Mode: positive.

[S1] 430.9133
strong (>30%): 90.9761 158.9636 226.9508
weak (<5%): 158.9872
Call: Reads as salt cluster ion (C6H6O12Na7+). (p = 0.84). Eluted at 0.6 min.

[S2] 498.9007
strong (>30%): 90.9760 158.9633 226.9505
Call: Reads as salt cluster ion (C7H3O10F6Na6+). (p = 0.96). Eluted at 0.6 min.

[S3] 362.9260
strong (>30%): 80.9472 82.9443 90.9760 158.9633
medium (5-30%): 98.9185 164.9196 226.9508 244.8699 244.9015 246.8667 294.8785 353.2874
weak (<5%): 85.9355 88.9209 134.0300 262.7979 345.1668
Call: Likely inorganic or metal-containing ion. (p = 0.80). Eluted at 0.6 min.

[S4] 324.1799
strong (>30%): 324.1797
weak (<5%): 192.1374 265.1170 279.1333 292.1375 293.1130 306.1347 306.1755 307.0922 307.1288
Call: Ion formula probably C17H26NO5+. A better scan would help confirm this. Eluted at 0.6 min.

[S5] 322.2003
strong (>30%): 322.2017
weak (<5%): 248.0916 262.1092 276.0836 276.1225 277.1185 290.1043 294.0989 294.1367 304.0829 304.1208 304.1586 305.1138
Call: Ion formula probably C18H28NO4+. A better scan would help confirm this. Eluted at 0.7 min.

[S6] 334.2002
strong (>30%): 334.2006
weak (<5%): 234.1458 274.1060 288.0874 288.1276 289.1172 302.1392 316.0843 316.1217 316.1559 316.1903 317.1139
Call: Ion formula probably C19H28NO4+. A better scan would help confirm this. Eluted at 0.7 min.

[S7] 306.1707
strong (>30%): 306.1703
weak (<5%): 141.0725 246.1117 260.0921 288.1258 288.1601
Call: Ion formula probably C17H24NO4+. A better scan would help confirm this. Eluted at 0.7 min.

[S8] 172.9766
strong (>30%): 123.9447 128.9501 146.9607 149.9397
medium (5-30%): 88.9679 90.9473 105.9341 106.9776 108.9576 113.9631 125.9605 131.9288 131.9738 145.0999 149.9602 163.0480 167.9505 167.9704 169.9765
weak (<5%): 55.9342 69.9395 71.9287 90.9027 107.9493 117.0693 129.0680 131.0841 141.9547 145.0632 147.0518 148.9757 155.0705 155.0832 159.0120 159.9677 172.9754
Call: Likely inorganic or metal-containing ion. (p = 0.80). Eluted at 0.8 min.

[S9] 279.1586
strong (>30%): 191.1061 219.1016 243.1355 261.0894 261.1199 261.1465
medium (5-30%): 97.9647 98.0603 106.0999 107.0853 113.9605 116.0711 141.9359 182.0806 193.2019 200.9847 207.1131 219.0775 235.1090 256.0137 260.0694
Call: Ion formula C16H23O4+; adduct and structure open. Eluted at 0.8 min.

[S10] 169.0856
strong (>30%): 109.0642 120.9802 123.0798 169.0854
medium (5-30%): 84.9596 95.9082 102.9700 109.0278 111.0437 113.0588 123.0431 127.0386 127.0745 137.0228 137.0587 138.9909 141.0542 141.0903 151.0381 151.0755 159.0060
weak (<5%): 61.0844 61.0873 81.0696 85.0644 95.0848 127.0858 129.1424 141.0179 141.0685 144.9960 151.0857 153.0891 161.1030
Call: C9H13O3+; most likely C9H12O3 as [M+H]+. No structure assigned. (p = 0.80). Eluted at 0.8 min.
Peaks: 81.0696 C6H9+ (C3H4O3 lost) | 85.0644 C5H9O+ (C4H4O2 lost) | 95.0848 C7H11+ (C2H2O3 lost) | 109.0278 C6H5O2+ (C3H8O lost) | 109.0642 C7H9O+ (C2H4O2 lost) | 111.0437 C6H7O2+ (C3H6O lost) | 113.0588 C6H9O2+ (C3H4O lost) | 123.0431 C7H7O2+ (C2H6O lost) | 123.0798 C8H11O+ (CH2O2 lost) | 127.0386 C6H7O3+ (C3H6 lost) | 127.0745 C7H11O2+ (C2H2O lost) | 137.0587 C8H9O2+ (CH4O lost) | 141.0542 C7H9O3+ (C2H4 lost) | 141.0903 C8H13O2+ (CO lost) | 151.0755 C9H11O2+ (H2O lost) | 169.0854 precursor

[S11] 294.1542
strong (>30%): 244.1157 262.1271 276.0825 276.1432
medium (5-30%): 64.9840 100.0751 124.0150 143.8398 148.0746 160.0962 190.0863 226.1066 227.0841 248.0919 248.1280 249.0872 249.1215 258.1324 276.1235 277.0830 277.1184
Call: C12H24NO7+; most likely C12H23NO7 as [M+H]+. No structure assigned. A better scan would help confirm this. (p = 0.81). Eluted at 0.9 min.
Ranked candidates for C12H23NO7 [M+H]+: COC1OC(C)C(NC(=O)C(O)CCO)C(O)C1OC (0.07) | COC1OC(CO)C(O)C(O)C1CC1NCC(O)C1O (0.06) | something else (0.87)
Peaks: 100.0751 C5H10NO+ (C7H14O6 lost) | 148.0746 C9H10NO+ (C3H14O6 lost) | 160.0962 C7H14NO3+ (C5H10O4 lost) | 190.0863 C11H12NO2+ (CH12O5 lost) | 226.1066 C11H16NO4+ (CH8O3 lost) | 258.1324 C12H20NO5+ (2 H2O lost) | 262.1271 C11H20NO6+ (CH4O lost) | 276.1432 C12H22NO6+ (H2O lost)

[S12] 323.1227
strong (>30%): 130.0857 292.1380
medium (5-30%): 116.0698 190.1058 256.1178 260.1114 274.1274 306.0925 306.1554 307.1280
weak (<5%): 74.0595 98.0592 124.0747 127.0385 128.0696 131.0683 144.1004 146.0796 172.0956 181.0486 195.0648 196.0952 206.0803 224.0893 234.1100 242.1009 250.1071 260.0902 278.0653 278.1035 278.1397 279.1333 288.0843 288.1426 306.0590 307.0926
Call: Ion formula C15H19N2O6+; adduct and structure open. A better scan would help confirm this. Some main peaks are unassigned, so the spectrum may be mixed. Eluted at 0.9 min.

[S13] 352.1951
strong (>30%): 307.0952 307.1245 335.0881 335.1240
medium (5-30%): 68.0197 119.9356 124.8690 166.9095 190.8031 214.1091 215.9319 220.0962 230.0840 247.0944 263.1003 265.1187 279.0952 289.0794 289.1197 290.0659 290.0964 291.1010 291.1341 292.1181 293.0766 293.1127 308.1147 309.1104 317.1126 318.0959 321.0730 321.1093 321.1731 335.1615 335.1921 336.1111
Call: Ion formula probably C15H30NO8+. The call may need more than this one scan. Some main peaks are unassigned, so the spectrum may be mixed. Eluted at 0.9 min.

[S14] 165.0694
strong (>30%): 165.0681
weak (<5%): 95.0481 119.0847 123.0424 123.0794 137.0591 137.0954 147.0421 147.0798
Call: No formula scored well. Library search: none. Eluted at 0.9 min.

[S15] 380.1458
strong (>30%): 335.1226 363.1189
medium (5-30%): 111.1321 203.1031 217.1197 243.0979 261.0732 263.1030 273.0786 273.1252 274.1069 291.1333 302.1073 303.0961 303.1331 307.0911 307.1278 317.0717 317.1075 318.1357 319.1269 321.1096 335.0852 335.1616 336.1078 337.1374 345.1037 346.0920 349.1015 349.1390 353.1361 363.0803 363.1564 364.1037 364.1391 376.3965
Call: Neutral losses: NH3 to 363.1189, CH3NO to 335.1226. No formula scored well. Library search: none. Eluted at 0.9 min.

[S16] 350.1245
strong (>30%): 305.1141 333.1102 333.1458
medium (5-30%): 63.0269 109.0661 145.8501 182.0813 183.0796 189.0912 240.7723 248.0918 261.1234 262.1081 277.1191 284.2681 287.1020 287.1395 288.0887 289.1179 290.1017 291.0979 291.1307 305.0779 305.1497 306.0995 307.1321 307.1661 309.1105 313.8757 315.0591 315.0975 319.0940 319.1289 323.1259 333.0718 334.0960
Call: Likely metal adduct ion. (p = 0.58). Eluted at 0.9 min.

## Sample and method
Source given for the study: environmental samples
Instrument: Q Exactive
Sample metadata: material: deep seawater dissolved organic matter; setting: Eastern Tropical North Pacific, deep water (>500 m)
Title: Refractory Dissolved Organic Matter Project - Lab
